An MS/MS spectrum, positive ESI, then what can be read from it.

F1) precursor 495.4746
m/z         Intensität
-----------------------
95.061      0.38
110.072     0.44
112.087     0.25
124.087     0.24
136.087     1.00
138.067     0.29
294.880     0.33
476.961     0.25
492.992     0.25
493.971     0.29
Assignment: Small ions: 124.087 C6H10N3+, 95.061 C5H7N2+. It comes off at 6.5 min.

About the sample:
Organism: Verongula (sponge)
Setting: Florida Keys
Method: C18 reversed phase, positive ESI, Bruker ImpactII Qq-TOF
Material: frozen sponge tissue
Extract: dichloromethane-methanol (1:1)
Dataset: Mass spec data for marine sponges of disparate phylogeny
